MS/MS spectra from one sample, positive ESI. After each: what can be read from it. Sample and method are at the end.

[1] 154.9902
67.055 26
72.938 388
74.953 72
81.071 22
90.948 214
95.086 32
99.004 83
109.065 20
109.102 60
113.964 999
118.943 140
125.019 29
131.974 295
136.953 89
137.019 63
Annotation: Likely inorganic or metal-containing ion. Confidence 0.80. Retention 3.5 min.

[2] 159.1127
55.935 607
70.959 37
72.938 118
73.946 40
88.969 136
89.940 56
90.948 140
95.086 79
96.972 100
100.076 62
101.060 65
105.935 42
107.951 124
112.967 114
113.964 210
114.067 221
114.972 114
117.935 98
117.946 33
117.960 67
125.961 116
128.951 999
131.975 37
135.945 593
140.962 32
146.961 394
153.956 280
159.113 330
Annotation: Ion formula probably C7H15N2O2+. A better scan would help confirm this. Much of the strong signal is not assigned to this ion. Retention 3.4 min.

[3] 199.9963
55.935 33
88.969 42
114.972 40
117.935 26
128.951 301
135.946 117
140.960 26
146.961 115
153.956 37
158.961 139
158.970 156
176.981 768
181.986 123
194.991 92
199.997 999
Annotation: Likely inorganic or metal-containing ion. Confidence 0.80. Retention 3.4 min.

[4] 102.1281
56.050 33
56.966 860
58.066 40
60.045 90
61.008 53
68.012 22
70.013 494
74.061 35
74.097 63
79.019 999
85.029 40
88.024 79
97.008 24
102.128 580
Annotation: Ion formula probably C6H16N+. A better scan would help confirm this. Much of the strong signal is not assigned to this ion. Retention 3.4 min.

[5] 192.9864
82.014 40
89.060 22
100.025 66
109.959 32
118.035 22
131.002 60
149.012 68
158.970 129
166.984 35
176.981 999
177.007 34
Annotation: Likely inorganic or metal-containing ion. Confidence 0.80. Retention 3.4 min.

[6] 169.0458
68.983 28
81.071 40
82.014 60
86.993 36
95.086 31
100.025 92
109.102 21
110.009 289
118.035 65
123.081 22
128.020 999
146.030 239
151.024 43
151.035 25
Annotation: Likely magnesium adduct ion: MgC5H9N2O3+. Confidence 0.93. Retention 3.5 min.

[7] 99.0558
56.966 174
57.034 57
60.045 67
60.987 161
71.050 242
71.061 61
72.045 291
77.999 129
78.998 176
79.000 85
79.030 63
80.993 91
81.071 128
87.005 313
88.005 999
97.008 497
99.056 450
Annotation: Ion formula C4H7N2O+; adduct and structure open. A better scan would help confirm this. Much of the strong signal is not assigned to this ion. Retention 3.4 min.

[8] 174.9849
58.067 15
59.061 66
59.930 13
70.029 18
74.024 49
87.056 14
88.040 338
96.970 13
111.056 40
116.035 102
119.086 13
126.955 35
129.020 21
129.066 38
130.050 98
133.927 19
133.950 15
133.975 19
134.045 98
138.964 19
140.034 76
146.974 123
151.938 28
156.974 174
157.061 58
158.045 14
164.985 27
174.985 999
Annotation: Likely inorganic or metal-containing ion. A better scan would help confirm this. Confidence 0.78. Retention 3.5 min.

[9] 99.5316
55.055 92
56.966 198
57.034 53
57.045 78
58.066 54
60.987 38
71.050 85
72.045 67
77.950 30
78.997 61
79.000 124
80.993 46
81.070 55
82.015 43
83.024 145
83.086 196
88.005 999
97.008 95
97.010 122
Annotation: No confident match or formula. Retention 3.4 min.

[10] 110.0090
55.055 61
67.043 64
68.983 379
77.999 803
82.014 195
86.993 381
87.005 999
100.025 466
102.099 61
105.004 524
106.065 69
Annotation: Likely magnesium adduct ion: MgC3H4NO2+. Confidence 0.96. Retention 3.4 min.

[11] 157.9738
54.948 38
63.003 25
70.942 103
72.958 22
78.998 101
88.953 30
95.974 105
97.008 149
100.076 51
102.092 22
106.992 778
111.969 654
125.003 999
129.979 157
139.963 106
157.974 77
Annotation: Precursor loses H2O to 139.963, CO to 129.979, CH2O2 to 111.969. Retention 3.4 min.

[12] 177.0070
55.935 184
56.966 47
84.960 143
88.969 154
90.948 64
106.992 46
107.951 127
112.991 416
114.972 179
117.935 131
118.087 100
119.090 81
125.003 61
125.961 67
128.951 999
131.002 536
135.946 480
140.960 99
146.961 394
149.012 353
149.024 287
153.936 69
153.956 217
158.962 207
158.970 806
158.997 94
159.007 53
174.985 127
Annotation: Likely inorganic or metal-containing ion. Confidence 0.80. Retention 3.4 min.

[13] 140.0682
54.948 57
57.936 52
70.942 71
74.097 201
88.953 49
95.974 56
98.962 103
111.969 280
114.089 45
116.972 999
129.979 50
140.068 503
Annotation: Likely inorganic or metal-containing ion. Confidence 0.80. Retention 3.4 min.

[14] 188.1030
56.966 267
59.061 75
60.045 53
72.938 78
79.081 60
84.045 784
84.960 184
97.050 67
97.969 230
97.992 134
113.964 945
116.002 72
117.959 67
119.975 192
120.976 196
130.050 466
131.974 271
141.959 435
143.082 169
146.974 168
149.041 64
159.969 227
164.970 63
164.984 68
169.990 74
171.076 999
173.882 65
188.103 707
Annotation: Ion formula probably C7H14N3O3+. Much of the strong signal is not assigned to this ion. Retention 3.4 min.

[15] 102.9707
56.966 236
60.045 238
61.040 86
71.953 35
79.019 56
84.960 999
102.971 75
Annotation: Likely calcium adduct ion: CaC2H2NNa+. Confidence 0.59. Retention 3.4 min.

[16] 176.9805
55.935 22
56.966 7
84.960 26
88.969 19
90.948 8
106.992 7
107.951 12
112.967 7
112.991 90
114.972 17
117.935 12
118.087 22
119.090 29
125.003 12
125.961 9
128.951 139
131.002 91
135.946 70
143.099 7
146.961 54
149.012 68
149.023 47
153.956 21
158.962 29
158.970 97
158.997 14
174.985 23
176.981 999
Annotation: Likely inorganic or metal-containing ion. A better scan would help confirm this. Confidence 0.78. Retention 3.4 min.

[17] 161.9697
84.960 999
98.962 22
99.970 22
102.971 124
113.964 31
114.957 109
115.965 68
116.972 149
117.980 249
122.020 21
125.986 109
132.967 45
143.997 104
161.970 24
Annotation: Likely inorganic or metal-containing ion. Confidence 0.80. Retention 3.4 min.

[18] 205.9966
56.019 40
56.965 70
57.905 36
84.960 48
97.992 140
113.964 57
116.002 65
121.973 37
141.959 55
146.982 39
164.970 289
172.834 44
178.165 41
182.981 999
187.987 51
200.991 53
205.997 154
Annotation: Likely inorganic or metal-containing ion. Confidence 0.80. Retention 3.4 min.

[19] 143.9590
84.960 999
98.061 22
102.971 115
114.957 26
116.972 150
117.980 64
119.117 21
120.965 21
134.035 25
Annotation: Likely inorganic or metal-containing ion. Confidence 0.80. Retention 3.4 min.

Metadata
Instrument: Q Exactive
Run type: blank
Method: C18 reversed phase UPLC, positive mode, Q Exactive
Project: Massive Cotton pos gutcontent faeces
